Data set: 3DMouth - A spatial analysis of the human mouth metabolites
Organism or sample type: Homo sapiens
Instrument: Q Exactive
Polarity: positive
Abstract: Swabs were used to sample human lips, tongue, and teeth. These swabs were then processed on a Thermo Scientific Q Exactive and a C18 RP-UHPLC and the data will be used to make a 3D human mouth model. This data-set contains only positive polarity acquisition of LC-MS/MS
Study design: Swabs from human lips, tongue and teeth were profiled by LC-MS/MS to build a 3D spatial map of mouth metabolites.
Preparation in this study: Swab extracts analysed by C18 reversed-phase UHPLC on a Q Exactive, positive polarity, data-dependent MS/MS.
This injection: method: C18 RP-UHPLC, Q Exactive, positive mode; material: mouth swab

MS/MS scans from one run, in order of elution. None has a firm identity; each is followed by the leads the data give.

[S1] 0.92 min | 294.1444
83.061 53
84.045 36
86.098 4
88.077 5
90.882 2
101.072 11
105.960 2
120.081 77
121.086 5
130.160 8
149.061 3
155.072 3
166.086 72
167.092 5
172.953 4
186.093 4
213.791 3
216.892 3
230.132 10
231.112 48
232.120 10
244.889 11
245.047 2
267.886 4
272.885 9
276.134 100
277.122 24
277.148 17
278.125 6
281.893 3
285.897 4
Tentatively Gln-Phe, NC(=O)CCC(N)C(=O)NC(Cc1ccccc1)C(=O)O or a related isomer (C14H19N3O4, [M+H]+). Estimated probability 0.67.
Annotated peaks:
  83.061 C4H7N2+
  84.045 C4H6NO+
  86.098 C5H12N+
  88.077 C4H10NO+
  101.072 C4H9N2O+
  120.081 C8H10N+
  166.086 C9H12NO2+
  186.093 C12H12NO+
  231.112 C13H15N2O2+ loss of CH5NO2
  276.134 C14H18N3O3+ loss of H2O
  277.122 C14H17N2O4+ loss of NH3
Candidates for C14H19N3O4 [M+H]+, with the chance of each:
  Gln-Phe, NC(=O)CCC(N)C(=O)NC(Cc1ccccc1)C(=O)O: 67%
  other: 33%

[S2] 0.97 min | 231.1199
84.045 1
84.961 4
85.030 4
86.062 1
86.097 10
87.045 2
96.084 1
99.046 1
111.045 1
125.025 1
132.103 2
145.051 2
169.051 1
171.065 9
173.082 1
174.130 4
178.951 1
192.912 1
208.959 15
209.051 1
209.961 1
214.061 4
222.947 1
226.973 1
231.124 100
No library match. Formula: undetermined. Fragments with one fitting formula: 86.097 C5H12N+, 86.062 C4H8NO+, 85.030 C4H5O2+, 84.045 C4H6NO+. Possible markers: 86.097 (leucine or isoleucine immonium).

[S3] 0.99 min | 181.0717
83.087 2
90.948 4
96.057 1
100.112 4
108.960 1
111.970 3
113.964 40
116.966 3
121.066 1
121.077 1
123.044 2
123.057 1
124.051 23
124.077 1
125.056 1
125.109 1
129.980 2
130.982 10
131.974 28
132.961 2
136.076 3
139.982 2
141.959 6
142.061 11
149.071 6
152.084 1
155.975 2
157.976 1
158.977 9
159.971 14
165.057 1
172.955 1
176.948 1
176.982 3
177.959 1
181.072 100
The ion is C7H9N4O2+.

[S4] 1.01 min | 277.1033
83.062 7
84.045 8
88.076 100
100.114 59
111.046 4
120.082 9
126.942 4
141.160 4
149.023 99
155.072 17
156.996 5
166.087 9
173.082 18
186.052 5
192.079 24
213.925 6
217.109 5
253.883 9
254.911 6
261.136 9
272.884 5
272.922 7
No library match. Formula: undetermined. Fragments with one fitting formula: 88.076 C4H10NO+, 84.045 C4H6NO+, 83.062 C4H7N2+.

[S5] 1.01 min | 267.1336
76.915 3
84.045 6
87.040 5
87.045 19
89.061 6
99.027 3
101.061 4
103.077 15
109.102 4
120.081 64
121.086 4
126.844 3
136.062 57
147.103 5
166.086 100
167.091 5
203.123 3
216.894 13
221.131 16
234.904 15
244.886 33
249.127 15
Tentatively H-Thr-Phe-OH, CC(O)C(N)C(=O)NC(Cc1ccccc1)C(=O)O or a related isomer (C13H18N2O4, [M+H]+). Class: Carboxylic acids and derivatives. Estimated probability 0.59.
Annotated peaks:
  84.045 C4H6NO+
  87.045 C4H7O2+
  89.061 C4H9O2+
  103.077 C5H11O2+
  120.081 C8H10N+
  136.062 C4H10NO4+
  147.103 C7H15O3+
  166.086 C9H12NO2+
  221.131 C12H17N2O2+ loss of CH2O2
Candidates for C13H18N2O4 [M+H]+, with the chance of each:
  H-Thr-Phe-OH, CC(O)C(N)C(=O)NC(Cc1ccccc1)C(=O)O: 26%
  other: 74%

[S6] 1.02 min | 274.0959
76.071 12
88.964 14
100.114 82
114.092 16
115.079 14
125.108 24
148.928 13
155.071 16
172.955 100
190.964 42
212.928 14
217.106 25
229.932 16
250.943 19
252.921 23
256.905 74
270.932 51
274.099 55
Best ion formula, uncertain: C12H17KN3O2+. This ion alone may not settle the call. Some main peaks are unassigned, so the spectrum may be mixed.

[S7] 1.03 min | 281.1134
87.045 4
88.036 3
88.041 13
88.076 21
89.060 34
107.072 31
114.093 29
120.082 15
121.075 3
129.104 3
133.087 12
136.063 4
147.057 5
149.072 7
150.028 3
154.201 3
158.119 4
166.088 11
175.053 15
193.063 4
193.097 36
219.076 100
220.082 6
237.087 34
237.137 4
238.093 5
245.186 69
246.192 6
Best ion formula, uncertain: C13H17N2O5+. A better scan would help confirm this. Estimated probability 0.73.
Annotated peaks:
  87.045 C4H7O2+
  88.041 C3H6NO2+
  88.076 C4H10NO+
  89.060 C4H9O2+
  107.072 C4H11O3+
  114.093 C6H12NO+
  120.082 C8H10N+
  147.057 C8H7N2O+
  149.072 C8H9N2O+
  166.088 C9H12NO2+
  193.097 C10H13N2O2+ loss of C3H4O3
  219.076 C11H11N2O3+ loss of C2H6O2
  237.087 C11H13N2O4+ loss of C2H4O
Candidates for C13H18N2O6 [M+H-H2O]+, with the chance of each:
  Cc1ccc(NC(=O)OCCO)cc1NC(=O)OCCO: 16%
  other: 84%

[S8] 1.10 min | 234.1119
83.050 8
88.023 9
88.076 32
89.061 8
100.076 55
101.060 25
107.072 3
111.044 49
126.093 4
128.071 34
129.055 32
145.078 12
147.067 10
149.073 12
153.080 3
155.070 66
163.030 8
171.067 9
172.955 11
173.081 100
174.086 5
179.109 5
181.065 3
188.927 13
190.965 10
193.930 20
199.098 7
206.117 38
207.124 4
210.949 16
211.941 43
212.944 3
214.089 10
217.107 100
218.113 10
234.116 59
Best ion formula, uncertain: C13H16NO3+. Estimated probability 0.80.
Annotated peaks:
  83.050 C5H7O+
  88.076 C4H10NO+
  100.076 C5H10NO+
  101.060 C5H9O2+
  111.044 C6H7O2+
  128.071 C6H10NO2+
  129.055 C6H9O3+
  179.109 C11H15O2+ loss of C2HNO
  206.117 C12H16NO2+ loss of CO

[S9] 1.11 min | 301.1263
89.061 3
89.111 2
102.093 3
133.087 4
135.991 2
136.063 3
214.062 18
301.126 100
Ion C13H18N4NaO3+, likely [M+Na]+ of C13H18N4O3; structure open. This ion alone may not settle the call. Estimated probability 0.79.
Annotated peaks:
  102.093 C5H12NO+
  214.062 C11H8N3O2+ loss of C2H10NNaO
  301.126 C13H18N4NaO3+ (precursor)

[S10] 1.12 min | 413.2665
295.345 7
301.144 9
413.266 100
Tentatively Dioctyl Phthalate, CCCCCCCCOC(=O)c1ccccc1C(=O)OCCCCCCCC or a related isomer (C24H38O4, [M+Na]+). A better scan would help confirm this. Estimated probability 0.65.
Annotated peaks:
  301.144 C16H22NaO4+
  413.266 C24H38NaO4+ (precursor)
Candidates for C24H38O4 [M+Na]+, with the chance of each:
  Dioctyl Phthalate, CCCCCCCCOC(=O)c1ccccc1C(=O)OCCCCCCCC: 47%
  Diisooctyl phthalate, CC(C)CCCCCOC(=O)c1ccccc1C(=O)OCCCCCC(C)C: 6%
  CCCCCCC(C)OC(=O)c1ccccc1C(=O)OC(C)CCCCCC: 4%
  2-O-(2-ethylhexyl) 1-O-octyl benzene-1,2-dicarboxylate, CCCCCCCCOC(=O)c1ccccc1C(=O)OCC(CC)CCCC: 3%
  other: 40%

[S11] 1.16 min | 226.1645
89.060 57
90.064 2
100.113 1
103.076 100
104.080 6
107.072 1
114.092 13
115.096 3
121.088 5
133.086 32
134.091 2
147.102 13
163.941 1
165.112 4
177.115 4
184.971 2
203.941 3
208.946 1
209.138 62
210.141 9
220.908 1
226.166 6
Likely COCCOCCOCCOCCO (C9H20O5, [M+NH4]+). Class: Organooxygen compounds. Estimated probability 0.81.
Annotated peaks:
  89.060 C4H9O2+
  103.076 C5H11O2+ (*CCOCCOC)
  121.088 C5H13O3+
  147.102 C7H15O3+ (*CCOCCOCCOC)
  165.112 C7H17O4+ loss of C2H7NO
  209.138 C9H21O5+ loss of NH3
  226.166 C9H24NO5+ (precursor)
Candidates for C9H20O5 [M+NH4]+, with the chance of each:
  COCCOCCOCCOCCO: 81%
  other: 19%

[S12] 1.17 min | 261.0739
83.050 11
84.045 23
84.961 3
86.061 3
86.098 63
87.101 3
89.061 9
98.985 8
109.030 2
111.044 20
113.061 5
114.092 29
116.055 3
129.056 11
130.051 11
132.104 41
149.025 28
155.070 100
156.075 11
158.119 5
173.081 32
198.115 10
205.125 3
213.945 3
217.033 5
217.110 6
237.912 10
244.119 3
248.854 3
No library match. Formula: undetermined. Fragments with one fitting formula: 89.061 C4H9O2+, 86.098 C5H12N+, 84.045 C4H6NO+. Possible markers: 86.098 (leucine or isoleucine immonium), 84.045 (glutamate or glutamine fragment).

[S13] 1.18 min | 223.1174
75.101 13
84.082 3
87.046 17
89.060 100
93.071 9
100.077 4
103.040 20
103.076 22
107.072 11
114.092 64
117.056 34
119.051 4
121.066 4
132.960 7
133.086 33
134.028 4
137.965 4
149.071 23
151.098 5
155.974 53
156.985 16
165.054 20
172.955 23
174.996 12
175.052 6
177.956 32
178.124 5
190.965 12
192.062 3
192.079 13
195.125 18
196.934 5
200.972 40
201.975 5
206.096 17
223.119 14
Tentatively 2-[2-[2-(2-hydroxyethoxy)ethoxy]ethoxy]ethyl formate, O=COCCOCCOCCOCCO or a related isomer (C9H18O6, [M+H]+). Some main peaks are unassigned, so the spectrum may be mixed.

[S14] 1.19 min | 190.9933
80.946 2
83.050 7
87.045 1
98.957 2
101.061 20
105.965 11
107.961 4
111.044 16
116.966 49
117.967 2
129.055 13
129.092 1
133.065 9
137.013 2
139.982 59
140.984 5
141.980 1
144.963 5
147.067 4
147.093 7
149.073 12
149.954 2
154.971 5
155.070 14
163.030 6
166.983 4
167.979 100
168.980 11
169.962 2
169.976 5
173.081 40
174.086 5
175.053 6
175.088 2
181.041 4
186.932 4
Likely inorganic or metal-containing ion. A better scan would help confirm this. Estimated probability 0.78.

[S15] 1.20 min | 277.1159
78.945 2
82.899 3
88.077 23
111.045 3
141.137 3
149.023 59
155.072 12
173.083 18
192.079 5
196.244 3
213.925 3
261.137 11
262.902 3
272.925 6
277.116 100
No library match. Candidate ion formulas, none certain: C14H17N2O4+ 0.16. Fragments with one fitting formula: 88.077 C4H10NO+.

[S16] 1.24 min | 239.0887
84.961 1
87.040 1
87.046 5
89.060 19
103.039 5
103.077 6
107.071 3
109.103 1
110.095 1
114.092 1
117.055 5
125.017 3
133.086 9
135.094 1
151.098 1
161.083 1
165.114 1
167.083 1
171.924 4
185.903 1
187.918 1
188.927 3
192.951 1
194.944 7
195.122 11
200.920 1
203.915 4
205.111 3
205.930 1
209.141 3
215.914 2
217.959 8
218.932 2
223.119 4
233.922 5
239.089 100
The ion is C10H16NaO5+. This ion alone may not settle the call.
